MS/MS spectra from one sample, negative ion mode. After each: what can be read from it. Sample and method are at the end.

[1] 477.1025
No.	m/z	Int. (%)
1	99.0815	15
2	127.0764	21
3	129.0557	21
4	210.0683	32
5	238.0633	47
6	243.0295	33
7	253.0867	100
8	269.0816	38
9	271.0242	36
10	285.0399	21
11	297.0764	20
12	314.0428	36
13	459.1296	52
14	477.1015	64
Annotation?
Small ions: 129.0557 C6H9O3-, 127.0764 C7H11O2-, 99.0815 C6H11O-. Collision energy 27.5.

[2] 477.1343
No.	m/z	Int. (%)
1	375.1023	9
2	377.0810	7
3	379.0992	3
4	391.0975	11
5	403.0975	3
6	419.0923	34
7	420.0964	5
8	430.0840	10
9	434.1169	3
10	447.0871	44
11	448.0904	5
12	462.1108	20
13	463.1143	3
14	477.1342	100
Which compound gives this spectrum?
Best ion formula, uncertain: C30H21O6-. Collision energy 27.5.

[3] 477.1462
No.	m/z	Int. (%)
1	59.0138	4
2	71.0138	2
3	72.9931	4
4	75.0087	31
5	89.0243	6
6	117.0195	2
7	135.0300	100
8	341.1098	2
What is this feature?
Best ion formula, uncertain: C16H29O16-. Collision energy 27.5.
Peaks: m/z 72.9931 C2HO3-; m/z 75.0087 C2H3O3-; m/z 89.0243 C3H5O3-; m/z 135.0300 C4H7O5-

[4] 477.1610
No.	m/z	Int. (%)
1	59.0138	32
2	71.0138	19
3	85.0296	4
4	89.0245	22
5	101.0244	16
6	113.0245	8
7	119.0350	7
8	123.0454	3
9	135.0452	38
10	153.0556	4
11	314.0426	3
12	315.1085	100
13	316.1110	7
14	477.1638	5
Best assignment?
Ion C20H29O13-, likely [M-H]- of C20H30O13; structure open. Likely class: Organooxygen compounds. Collision energy 27.5.
Peaks: m/z 59.0138 C2H3O2-; m/z 71.0138 C3H3O2-; m/z 89.0245 C3H5O3-; m/z 101.0244 C4H5O3-; m/z 113.0245 C5H5O3-; m/z 119.0350 C4H7O4-; m/z 135.0452 C8H7O2-; m/z 477.1638 C20H29O13- (precursor)

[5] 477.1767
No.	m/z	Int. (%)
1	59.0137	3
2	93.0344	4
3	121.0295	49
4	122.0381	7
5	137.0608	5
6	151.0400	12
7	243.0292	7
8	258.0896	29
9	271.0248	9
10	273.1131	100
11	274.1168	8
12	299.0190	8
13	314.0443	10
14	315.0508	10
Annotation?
Ion C24H29O10-, likely [M-H]- of C24H30O10; structure open. Collision energy 27.5.

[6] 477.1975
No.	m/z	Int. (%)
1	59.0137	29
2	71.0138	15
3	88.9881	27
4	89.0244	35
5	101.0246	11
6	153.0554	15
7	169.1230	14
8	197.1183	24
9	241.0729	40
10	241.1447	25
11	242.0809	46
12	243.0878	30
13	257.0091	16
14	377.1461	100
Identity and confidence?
Best ion formula, uncertain: C21H33O12-. Collision energy 27.5.
Candidates for C21H34O12 [M-H]-, with the chance of each: 0.14 Kanokoside B, CC(C)CC(=O)OC1OC=C(COC2OC(CO)C(O)C(O)C2O)C2CC(O)C(O)(CO)C12; 0.86 none of these
Peaks: m/z 59.0137 C2H3O2-; m/z 71.0138 C3H3O2-; m/z 88.9881 C2HO4-; m/z 89.0244 C3H5O3-; m/z 101.0246 C4H5O3-; m/z 153.0554 C8H9O3-; m/z 169.1230 C10H17O2-; m/z 197.1183 C11H17O3-; m/z 241.0729 C11H13O6-; m/z 241.1447 C13H21O4-; m/z 242.0809 C11H14O6-•; m/z 243.0878 C11H15O6-; m/z 377.1461 C16H25O10-

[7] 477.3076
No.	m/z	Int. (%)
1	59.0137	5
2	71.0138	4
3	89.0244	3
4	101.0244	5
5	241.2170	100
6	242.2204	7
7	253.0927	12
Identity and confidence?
Best ion formula, uncertain: C24H45O9-. Collision energy 27.5.

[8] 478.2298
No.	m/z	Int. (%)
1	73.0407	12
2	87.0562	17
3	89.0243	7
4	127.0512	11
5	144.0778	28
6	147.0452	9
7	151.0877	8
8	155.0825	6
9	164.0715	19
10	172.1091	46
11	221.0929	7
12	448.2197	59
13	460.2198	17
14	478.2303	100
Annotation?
Precursor loses H2O to 460.2198, CH2O to 448.2197. Small ions: 151.0877 C8H11N2O-, 127.0512 C5H7N2O2-, 89.0243 C3H5O3-, 87.0562 C3H7N2O-, 73.0407 C2H5N2O-. Collision energy 27.5.

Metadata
Source given for the study: Bletilla striata
Instrument: Q Exactive
Study: Reference metabolome of Bletilla striata, several tissues, redundant spectra removed
